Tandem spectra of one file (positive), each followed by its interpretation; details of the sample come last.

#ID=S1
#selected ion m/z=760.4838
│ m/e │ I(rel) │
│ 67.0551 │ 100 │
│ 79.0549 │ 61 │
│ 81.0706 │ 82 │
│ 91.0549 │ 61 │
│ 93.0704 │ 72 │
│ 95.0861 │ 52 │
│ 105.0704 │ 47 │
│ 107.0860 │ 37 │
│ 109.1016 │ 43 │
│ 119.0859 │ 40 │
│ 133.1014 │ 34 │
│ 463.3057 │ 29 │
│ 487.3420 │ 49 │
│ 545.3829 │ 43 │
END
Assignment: Small ions: 133.1014 C10H13+, 119.0859 C9H11+, 109.1016 C8H13+, 107.0860 C8H11+, 105.0704 C8H9+, 95.0861 C7H11+, 93.0704 C7H9+, 91.0549 C7H7+. No formula scored well. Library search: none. Energy setting: 27.5.

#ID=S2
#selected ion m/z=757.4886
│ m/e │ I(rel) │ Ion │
│ 61.0293 │ 16 │ C2H5O2+ │
│ 67.0551 │ 26 │ C5H7+ │
│ 79.0550 │ 18 │ C6H7+ │
│ 81.0706 │ 27 │ C6H9+ │
│ 85.0290 │ 15 │ C4H5O2+ │
│ 91.0548 │ 20 │ C7H7+ │
│ 93.0705 │ 19 │ C7H9+ │
│ 95.0862 │ 20 │ C7H11+ │
│ 105.0704 │ 16 │ C8H9+ │
│ 119.0859 │ 14 │ C9H11+ │
│ 131.0857 │ 16 │ C10H11+ │
│ 143.0857 │ 14 │ C11H11+ │
│ 595.4361 │ 100 │ C38H59O5+ loss of C6H10O5 │
│ 757.4914 │ 20 │ precursor │
END
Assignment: Best ion formula, uncertain: C44H69O10+. Estimated probability 0.83. Energy setting: 27.5.

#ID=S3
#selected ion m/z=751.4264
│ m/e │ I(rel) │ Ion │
│ 67.0551 │ 96 │ C5H7+ │
│ 79.0550 │ 70 │ C6H7+ │
│ 81.0706 │ 60 │ C6H9+ │
│ 91.0549 │ 60 │ C7H7+ │
│ 93.0705 │ 57 │ C7H9+ │
│ 95.0499 │ 85 │ C6H7O+ │
│ 105.0704 │ 48 │ C8H9+ │
│ 109.0652 │ 64 │ C7H9O+ │
│ 113.0603 │ 33 │ C6H9O2+ │
│ 135.0807 │ 48 │ C9H11O+ │
│ 273.1854 │ 44 │ C18H25O2+ │
│ 281.1748 │ 42 │ C16H25O4+ │
│ 291.1956 │ 100 │ C18H27O3+ │
│ 571.3632 │ 47 │ C34H51O7+ loss of C6H12O6 │
END
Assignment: Best ion formula, uncertain: C40H63O13+. Estimated probability 0.61. Energy setting: 27.5.

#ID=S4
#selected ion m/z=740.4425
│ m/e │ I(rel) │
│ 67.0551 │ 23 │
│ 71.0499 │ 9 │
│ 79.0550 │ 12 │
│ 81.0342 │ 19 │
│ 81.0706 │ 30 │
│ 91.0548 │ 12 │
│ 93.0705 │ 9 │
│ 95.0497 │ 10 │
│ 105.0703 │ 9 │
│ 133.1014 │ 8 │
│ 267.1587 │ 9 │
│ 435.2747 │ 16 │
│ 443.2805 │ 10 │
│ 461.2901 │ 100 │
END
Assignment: Small ions: 133.1014 C10H13+, 105.0703 C8H9+, 95.0497 C6H7O+, 93.0705 C7H9+, 91.0548 C7H7+. No formula scored well. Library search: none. Energy setting: 27.5.

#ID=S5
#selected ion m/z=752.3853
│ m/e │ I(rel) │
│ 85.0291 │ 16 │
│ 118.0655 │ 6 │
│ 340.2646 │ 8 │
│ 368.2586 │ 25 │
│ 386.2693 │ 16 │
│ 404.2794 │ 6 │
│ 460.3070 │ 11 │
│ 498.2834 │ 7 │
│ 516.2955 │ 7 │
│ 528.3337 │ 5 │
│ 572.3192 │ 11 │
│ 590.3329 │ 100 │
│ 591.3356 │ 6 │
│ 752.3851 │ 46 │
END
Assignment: Precursor loses C6H10O5 to 590.3329. Small ions: 118.0655 C8H8N+. No formula scored well. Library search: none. Energy setting: 27.5.

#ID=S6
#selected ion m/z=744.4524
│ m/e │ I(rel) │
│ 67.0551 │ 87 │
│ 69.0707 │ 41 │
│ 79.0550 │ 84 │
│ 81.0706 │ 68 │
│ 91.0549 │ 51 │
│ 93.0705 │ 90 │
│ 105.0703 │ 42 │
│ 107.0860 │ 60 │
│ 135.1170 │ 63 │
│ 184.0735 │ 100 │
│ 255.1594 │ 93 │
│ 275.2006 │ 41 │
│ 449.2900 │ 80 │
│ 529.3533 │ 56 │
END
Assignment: Small ions: 135.1170 C10H15+, 107.0860 C8H11+, 105.0703 C8H9+, 93.0705 C7H9+, 91.0549 C7H7+. No formula scored well. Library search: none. Energy setting: 27.5.

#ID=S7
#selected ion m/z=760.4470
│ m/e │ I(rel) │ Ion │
│ 67.0551 │ 42 │ C5H7+ │
│ 79.0550 │ 27 │ C6H7+ │
│ 81.0706 │ 44 │ C6H9+ │
│ 91.0548 │ 40 │ C7H7+ │
│ 93.0705 │ 30 │ C7H9+ │
│ 105.0704 │ 38 │ C8H9+ │
│ 107.0860 │ 37 │ C8H11+ │
│ 109.1016 │ 46 │ C8H13+ │
│ 133.1014 │ 62 │ C10H13+ │
│ 184.0735 │ 28 │ C9H12O4+• │
│ 253.1436 │ 100 │ C14H21O4+ │
│ 271.1541 │ 28 │ C14H23O5+ │
│ 465.2854 │ 31 │ C26H41O7+ │
│ 545.3474 │ 26 │  │
END
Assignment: Best ion formula, uncertain: C38H66NO14+. Estimated probability 0.56. Energy setting: 27.5.

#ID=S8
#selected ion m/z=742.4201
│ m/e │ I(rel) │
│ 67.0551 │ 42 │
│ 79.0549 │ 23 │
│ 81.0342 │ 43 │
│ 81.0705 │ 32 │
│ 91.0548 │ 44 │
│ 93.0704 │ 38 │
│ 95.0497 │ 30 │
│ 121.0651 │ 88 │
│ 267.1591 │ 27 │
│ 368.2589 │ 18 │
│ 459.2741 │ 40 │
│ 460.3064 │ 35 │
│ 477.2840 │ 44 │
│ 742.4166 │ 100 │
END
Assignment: Small ions: 121.0651 C8H9O+, 95.0497 C6H7O+, 93.0704 C7H9+, 91.0548 C7H7+, 81.0705 C6H9+. Tentative formulas, best first: C38H66NO9P2+ (90% of fragment height). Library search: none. Energy setting: 27.5.

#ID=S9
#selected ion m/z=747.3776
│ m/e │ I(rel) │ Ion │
│ 61.0293 │ 5 │ C2H5O2+ │
│ 67.0552 │ 4 │ C5H7+ │
│ 81.0342 │ 6 │ C5H5O+ │
│ 81.0706 │ 5 │ C6H9+ │
│ 85.0291 │ 5 │ C4H5O2+ │
│ 91.0549 │ 4 │ C7H7+ │
│ 93.0704 │ 5 │ C7H9+ │
│ 97.0290 │ 4 │ C5H5O2+ │
│ 121.1014 │ 4 │ C9H13+ │
│ 283.1522 │ 4 │ C13H24NaO5+ │
│ 443.1883 │ 5 │ C19H32NaO10+ │
│ 487.2148 │ 7 │ C21H36NaO11+ │
│ 501.2309 │ 13 │ C22H38NaO11+ │
│ 747.3777 │ 100 │ precursor │
END
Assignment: Likely formula C34H60O16 ([M+Na]+, ion C34H60NaO16+). Estimated probability 0.77. Energy setting: 27.5.

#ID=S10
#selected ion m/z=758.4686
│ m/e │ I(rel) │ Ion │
│ 67.0551 │ 67 │ C5H7+ │
│ 79.0549 │ 53 │ C6H7+ │
│ 81.0706 │ 100 │ C6H9+ │
│ 91.0549 │ 70 │ C7H7+ │
│ 93.0705 │ 54 │ C7H9+ │
│ 95.0862 │ 43 │ C7H11+ │
│ 105.0704 │ 69 │ C8H9+ │
│ 107.0860 │ 36 │ C8H11+ │
│ 119.0859 │ 61 │ C9H11+ │
│ 133.1014 │ 37 │ C10H13+ │
│ 147.1169 │ 69 │ C11H15+ │
│ 259.2061 │ 53 │ C18H27O+ │
│ 285.1696 │ 59 │ C15H25O5+ │
│ 333.2427 │ 55 │ C21H33O3+ │
END
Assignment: Likely formula C39H64O13 ([M+NH4]+, ion C39H68NO13+). Estimated probability 0.79. Energy setting: 27.5.

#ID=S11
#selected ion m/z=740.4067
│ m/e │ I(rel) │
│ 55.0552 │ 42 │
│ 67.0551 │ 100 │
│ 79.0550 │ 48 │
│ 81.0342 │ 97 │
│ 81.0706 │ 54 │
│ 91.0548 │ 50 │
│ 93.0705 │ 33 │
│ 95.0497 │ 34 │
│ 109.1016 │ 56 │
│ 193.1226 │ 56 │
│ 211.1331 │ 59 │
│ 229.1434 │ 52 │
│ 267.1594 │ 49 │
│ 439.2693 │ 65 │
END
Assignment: Small ions: 109.1016 C8H13+, 95.0497 C6H7O+, 93.0705 C7H9+, 91.0548 C7H7+. No formula scored well. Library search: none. Energy setting: 27.5.

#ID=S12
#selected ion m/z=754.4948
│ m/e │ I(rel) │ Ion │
│ 55.0551 │ 34 │ C4H7+ │
│ 57.0708 │ 33 │ C4H9+ │
│ 67.0551 │ 46 │ C5H7+ │
│ 71.0863 │ 22 │ C5H11+ │
│ 79.0549 │ 19 │ C6H7+ │
│ 81.0705 │ 33 │ C6H9+ │
│ 95.0861 │ 26 │ C7H11+ │
│ 97.1018 │ 25 │ C7H13+ │
│ 109.1015 │ 39 │ C8H13+ │
│ 125.0963 │ 22 │ C8H13O+ │
│ 229.1436 │ 44 │ C12H21O4+ │
│ 301.1645 │ 30 │ C15H25O6+ │
│ 313.2736 │ 100 │ C19H37O3+ │
│ 467.3739 │ 20 │ C28H51O5+ │
END
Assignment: Likely formula C37H68O14 ([M+NH4]+, ion C37H72NO14+). Estimated probability 0.77. Energy setting: 27.5.

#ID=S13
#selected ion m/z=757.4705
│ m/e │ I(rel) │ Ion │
│ 57.0708 │ 3 │ C4H9+ │
│ 61.0293 │ 6 │ C2H5O2+ │
│ 67.0551 │ 3 │ C5H7+ │
│ 73.0293 │ 4 │ C3H5O2+ │
│ 81.0343 │ 4 │ C5H5O+ │
│ 81.0706 │ 4 │ C6H9+ │
│ 85.0291 │ 5 │ C4H5O2+ │
│ 95.0862 │ 3 │ C7H11+ │
│ 97.0290 │ 4 │ C5H5O2+ │
│ 184.0732 │ 4 │ C9H12O4+• │
│ 283.1522 │ 4 │ C13H24NaO5+ │
│ 497.3099 │ 7 │  │
│ 501.2307 │ 14 │ C22H38NaO11+ │
│ 757.4709 │ 100 │ precursor │
END
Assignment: Likely formula C38H70O13 ([M+Na]+, ion C38H70NaO13+). Estimated probability 0.87. Energy setting: 27.5.

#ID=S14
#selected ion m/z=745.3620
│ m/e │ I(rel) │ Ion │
│ 61.0294 │ 5 │ C2H5O2+ │
│ 67.0551 │ 5 │ C5H7+ │
│ 79.0550 │ 6 │ C6H7+ │
│ 81.0343 │ 6 │ C5H5O+ │
│ 81.0706 │ 5 │ C6H9+ │
│ 85.0290 │ 7 │ C4H5O2+ │
│ 93.0705 │ 6 │ C7H9+ │
│ 97.0290 │ 6 │ C5H5O2+ │
│ 467.1895 │ 9 │ C21H32NaO10+ │
│ 485.1991 │ 5 │ C21H34NaO11+ │
│ 501.2318 │ 12 │ C22H38NaO11+ │
│ 695.3228 │ 7 │  │
│ 727.3519 │ 16 │ C34H56NaO15+ loss of H2O │
│ 745.3623 │ 100 │ precursor │
END
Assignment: Best ion formula, uncertain: C34H58NaO16+. Estimated probability 0.56. Energy setting: 27.5.

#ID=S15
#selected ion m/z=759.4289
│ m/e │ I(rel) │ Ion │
│ 61.0293 │ 4 │ C2H5O2+ │
│ 67.0551 │ 4 │ C5H7+ │
│ 79.0550 │ 7 │ C6H7+ │
│ 81.0707 │ 5 │ C6H9+ │
│ 85.0291 │ 4 │ C4H5O2+ │
│ 91.0549 │ 5 │ C7H7+ │
│ 93.0706 │ 7 │ C7H9+ │
│ 95.0861 │ 3 │ C7H11+ │
│ 97.0288 │ 4 │ C5H5O2+ │
│ 105.0704 │ 4 │ C8H9+ │
│ 119.0859 │ 3 │ C9H11+ │
│ 465.2096 │ 9 │ C22H34NaO9+ │
│ 535.2875 │ 6 │ C27H44NaO9+ │
│ 759.4291 │ 100 │ precursor │
END
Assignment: Likely formula C40H64O12 ([M+Na]+, ion C40H64NaO12+). Estimated probability 0.74. Energy setting: 27.5.
Chance of each structure for C40H64O12 [M+Na]+: Nonactin, CC1CC2CCC(O2)C(C)C(=O)OC(C)CC2CCC(O2)C(C)C(=O)OC(C)CC2CCC(O2)C(C)C(=O)OC(C)CC2CCC(O2)C(C)C(=O)O1 10%; other 90%

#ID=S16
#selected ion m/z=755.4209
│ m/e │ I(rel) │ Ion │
│ 67.0551 │ 89 │ C5H7+ │
│ 79.0549 │ 62 │ C6H7+ │
│ 81.0706 │ 100 │ C6H9+ │
│ 91.0549 │ 58 │ C7H7+ │
│ 93.0705 │ 50 │ C7H9+ │
│ 95.0498 │ 63 │ C6H7O+ │
│ 95.0861 │ 38 │ C7H11+ │
│ 105.0704 │ 60 │ C8H9+ │
│ 109.0652 │ 50 │ C7H9O+ │
│ 119.0859 │ 38 │ C9H11+ │
│ 135.0805 │ 40 │ C9H11O+ │
│ 285.1698 │ 52 │ C15H25O5+ │
│ 291.1958 │ 97 │ C18H27O3+ │
│ 575.3586 │ 55 │ C33H51O8+ loss of C6H12O6 │
END
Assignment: Best ion formula, uncertain: C39H63O14+. Estimated probability 0.82. Energy setting: 27.5.

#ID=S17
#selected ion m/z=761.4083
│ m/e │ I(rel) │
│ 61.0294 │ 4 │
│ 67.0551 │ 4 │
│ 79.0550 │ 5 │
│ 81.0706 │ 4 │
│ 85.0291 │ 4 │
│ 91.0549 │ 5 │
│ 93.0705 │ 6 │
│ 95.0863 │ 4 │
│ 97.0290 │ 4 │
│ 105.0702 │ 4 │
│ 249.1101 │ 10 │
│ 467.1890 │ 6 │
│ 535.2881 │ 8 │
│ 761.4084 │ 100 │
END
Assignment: Small ions: 105.0702 C8H9+, 97.0290 C5H5O2+, 93.0705 C7H9+, 91.0549 C7H7+. No formula scored well. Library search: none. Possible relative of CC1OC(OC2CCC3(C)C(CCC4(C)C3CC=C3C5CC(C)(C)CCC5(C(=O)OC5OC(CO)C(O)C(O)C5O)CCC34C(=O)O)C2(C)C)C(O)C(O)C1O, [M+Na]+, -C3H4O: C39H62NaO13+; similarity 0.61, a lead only. Energy setting: 27.5.

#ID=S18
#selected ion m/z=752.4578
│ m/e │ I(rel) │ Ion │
│ 67.0551 │ 30 │ C5H7+ │
│ 69.0707 │ 19 │ C5H9+ │
│ 79.0550 │ 39 │ C6H7+ │
│ 81.0706 │ 36 │ C6H9+ │
│ 91.0548 │ 44 │ C7H7+ │
│ 93.0705 │ 36 │ C7H9+ │
│ 95.0862 │ 22 │ C7H11+ │
│ 97.0654 │ 28 │ C6H9O+ │
│ 105.0703 │ 49 │ C8H9+ │
│ 119.0859 │ 29 │ C9H11+ │
│ 133.1013 │ 22 │ C10H13+ │
│ 275.2007 │ 50 │ C18H27O2+ │
│ 281.1747 │ 32 │ C16H25O4+ │
│ 555.3684 │ 100 │ C34H51O6+ loss of C6H15NO6 │
END
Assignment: Best ion formula, uncertain: C40H66NO12+. Estimated probability 0.58. Energy setting: 27.5.

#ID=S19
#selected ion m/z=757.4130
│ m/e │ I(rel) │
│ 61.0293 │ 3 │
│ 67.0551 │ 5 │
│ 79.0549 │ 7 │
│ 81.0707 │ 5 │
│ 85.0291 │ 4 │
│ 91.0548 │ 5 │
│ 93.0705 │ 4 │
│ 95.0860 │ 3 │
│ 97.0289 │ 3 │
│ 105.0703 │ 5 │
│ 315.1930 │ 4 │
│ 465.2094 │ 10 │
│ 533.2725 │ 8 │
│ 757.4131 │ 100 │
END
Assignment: Small ions: 105.0703 C8H9+, 97.0289 C5H5O2+, 95.0860 C7H11+, 93.0705 C7H9+, 91.0548 C7H7+, 79.0549 C6H7+. Tentative formulas, best first: C40H62NaO12+ (64% of fragment height). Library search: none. Energy setting: 27.5.

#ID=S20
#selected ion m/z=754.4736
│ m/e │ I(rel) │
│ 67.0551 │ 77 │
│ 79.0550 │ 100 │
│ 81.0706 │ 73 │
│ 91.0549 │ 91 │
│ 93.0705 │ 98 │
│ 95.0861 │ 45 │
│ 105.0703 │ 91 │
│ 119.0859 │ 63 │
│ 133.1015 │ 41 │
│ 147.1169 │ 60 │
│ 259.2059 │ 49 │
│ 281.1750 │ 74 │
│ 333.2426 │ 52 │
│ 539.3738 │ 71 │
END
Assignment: Small ions: 147.1169 C11H15+, 133.1015 C10H13+, 119.0859 C9H11+, 105.0703 C8H9+, 95.0861 C7H11+, 93.0705 C7H9+, 91.0549 C7H7+. No formula scored well. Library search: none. Energy setting: 27.5.

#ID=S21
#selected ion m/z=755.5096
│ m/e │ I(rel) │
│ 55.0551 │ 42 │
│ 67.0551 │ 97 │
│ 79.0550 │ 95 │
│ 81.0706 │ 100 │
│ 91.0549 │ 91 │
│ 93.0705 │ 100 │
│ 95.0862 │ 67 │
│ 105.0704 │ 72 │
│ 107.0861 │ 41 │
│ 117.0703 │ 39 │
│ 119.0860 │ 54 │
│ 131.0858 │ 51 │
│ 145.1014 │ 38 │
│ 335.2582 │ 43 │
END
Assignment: Small ions: 145.1014 C11H13+, 131.0858 C10H11+, 119.0860 C9H11+, 117.0703 C9H9+, 107.0861 C8H11+, 105.0704 C8H9+, 95.0862 C7H11+, 93.0705 C7H9+, 91.0549 C7H7+. No formula scored well. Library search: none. Energy setting: 27.5.

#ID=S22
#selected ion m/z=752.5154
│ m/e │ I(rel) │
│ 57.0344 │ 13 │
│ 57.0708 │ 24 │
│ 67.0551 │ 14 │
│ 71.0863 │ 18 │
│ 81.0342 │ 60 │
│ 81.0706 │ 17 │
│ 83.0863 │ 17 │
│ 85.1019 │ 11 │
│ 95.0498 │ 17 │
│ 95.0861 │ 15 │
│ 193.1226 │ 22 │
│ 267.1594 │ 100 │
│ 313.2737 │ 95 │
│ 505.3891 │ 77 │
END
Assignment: Small ions: 95.0861 C7H11+, 95.0498 C6H7O+. No formula scored well. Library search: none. Energy setting: 27.5.

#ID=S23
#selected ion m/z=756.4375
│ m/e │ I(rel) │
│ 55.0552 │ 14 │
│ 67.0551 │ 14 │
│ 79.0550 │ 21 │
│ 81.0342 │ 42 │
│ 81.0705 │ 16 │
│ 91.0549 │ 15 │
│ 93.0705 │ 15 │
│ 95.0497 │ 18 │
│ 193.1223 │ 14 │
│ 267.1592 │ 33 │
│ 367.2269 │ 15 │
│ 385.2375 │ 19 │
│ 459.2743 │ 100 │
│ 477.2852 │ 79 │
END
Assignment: Small ions: 95.0497 C6H7O+, 93.0705 C7H9+, 91.0549 C7H7+, 81.0705 C6H9+. No formula scored well. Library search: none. Energy setting: 27.5.

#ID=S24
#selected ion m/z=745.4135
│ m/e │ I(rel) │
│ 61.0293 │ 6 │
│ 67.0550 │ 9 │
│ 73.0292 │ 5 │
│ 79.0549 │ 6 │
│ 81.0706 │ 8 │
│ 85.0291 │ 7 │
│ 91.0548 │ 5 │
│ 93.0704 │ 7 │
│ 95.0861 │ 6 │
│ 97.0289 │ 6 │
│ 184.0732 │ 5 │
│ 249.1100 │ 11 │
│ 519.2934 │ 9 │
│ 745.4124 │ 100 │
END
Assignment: Small ions: 97.0289 C5H5O2+, 95.0861 C7H11+, 93.0704 C7H9+, 91.0548 C7H7+, 85.0291 C4H5O2+. No formula scored well. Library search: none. Energy setting: 27.5.

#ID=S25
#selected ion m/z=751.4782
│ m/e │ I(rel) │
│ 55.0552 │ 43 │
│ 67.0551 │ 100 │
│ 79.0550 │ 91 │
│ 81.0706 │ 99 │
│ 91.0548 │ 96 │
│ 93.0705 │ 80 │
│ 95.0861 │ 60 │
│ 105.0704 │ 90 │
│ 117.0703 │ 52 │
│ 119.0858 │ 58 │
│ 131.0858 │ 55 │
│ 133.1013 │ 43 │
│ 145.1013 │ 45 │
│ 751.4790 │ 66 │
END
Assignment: Small ions: 145.1013 C11H13+, 133.1013 C10H13+, 131.0858 C10H11+, 119.0858 C9H11+, 117.0703 C9H9+, 105.0704 C8H9+, 95.0861 C7H11+, 93.0705 C7H9+, 91.0548 C7H7+. No formula scored well. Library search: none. Energy setting: 27.5.

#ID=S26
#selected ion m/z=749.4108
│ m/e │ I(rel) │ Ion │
│ 67.0551 │ 100 │ C5H7+ │
│ 79.0549 │ 86 │ C6H7+ │
│ 81.0342 │ 48 │ C5H5O+ │
│ 81.0706 │ 85 │ C6H9+ │
│ 91.0548 │ 84 │ C7H7+ │
│ 93.0705 │ 81 │ C7H9+ │
│ 95.0497 │ 54 │ C6H7O+ │
│ 95.0861 │ 46 │ C7H11+ │
│ 105.0704 │ 60 │ C8H9+ │
│ 107.0495 │ 52 │ C7H7O+ │
│ 107.0860 │ 34 │ C8H11+ │
│ 119.0858 │ 37 │ C9H11+ │
│ 281.1747 │ 37 │ C16H25O4+ │
│ 529.3162 │ 45 │ C31H45O7+ │
END
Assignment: Best ion formula, uncertain: C40H61O13+. Estimated probability 0.63. Energy setting: 27.5.

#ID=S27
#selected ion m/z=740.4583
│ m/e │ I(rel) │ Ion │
│ 67.0551 │ 42 │ C5H7+ │
│ 79.0550 │ 36 │ C6H7+ │
│ 81.0706 │ 43 │ C6H9+ │
│ 93.0705 │ 44 │ C7H9+ │
│ 95.0861 │ 48 │ C7H11+ │
│ 107.0860 │ 29 │ C8H11+ │
│ 121.1016 │ 17 │ C9H13+ │
│ 135.1170 │ 38 │ C10H15+ │
│ 145.1013 │ 23 │ C11H13+ │
│ 163.1119 │ 40 │ C11H15O+ │
│ 227.1279 │ 51 │ C12H19O4+ │
│ 283.1540 │ 48 │ C15H23O5+ │
│ 335.2581 │ 100 │ C21H35O3+ │
│ 543.3685 │ 75 │ C33H51O6+ loss of C6H15NO6 │
END
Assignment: Best ion formula, uncertain: C39H66NO12+. Estimated probability 0.64. Energy setting: 27.5.

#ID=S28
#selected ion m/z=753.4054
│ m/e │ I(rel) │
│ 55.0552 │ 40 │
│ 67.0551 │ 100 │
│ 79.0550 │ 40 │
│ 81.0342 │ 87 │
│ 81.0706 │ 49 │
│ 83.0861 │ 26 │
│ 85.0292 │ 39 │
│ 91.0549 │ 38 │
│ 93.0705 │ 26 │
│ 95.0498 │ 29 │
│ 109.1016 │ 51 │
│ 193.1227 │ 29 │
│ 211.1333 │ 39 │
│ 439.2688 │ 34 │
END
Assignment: Small ions: 109.1016 C8H13+, 95.0498 C6H7O+, 93.0705 C7H9+, 91.0549 C7H7+, 83.0861 C6H11+. No formula scored well. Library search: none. Energy setting: 27.5.

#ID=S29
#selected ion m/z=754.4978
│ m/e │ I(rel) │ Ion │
│ 55.0551 │ 42 │ C4H7+ │
│ 57.0708 │ 45 │ C4H9+ │
│ 67.0551 │ 84 │ C5H7+ │
│ 71.0864 │ 27 │ C5H11+ │
│ 79.0550 │ 33 │ C6H7+ │
│ 81.0706 │ 44 │ C6H9+ │
│ 95.0862 │ 39 │ C7H11+ │
│ 97.1017 │ 27 │ C7H13+ │
│ 109.1016 │ 50 │ C8H13+ │
│ 229.1436 │ 49 │ C12H21O4+ │
│ 301.1647 │ 31 │ C15H25O6+ │
│ 313.2738 │ 100 │ C19H37O3+ │
│ 367.3578 │ 35 │ C24H47O2+ │
│ 467.3733 │ 29 │ C28H51O5+ │
END
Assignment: Likely formula C37H68O14 ([M+NH4]+, ion C37H72NO14+). Estimated probability 0.77. Energy setting: 27.5.

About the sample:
Source given for the study: Saraca dives
MS platform: Q Exactive
Project: Reference metabolome of Saraca dives, several tissues, redundant spectra removed
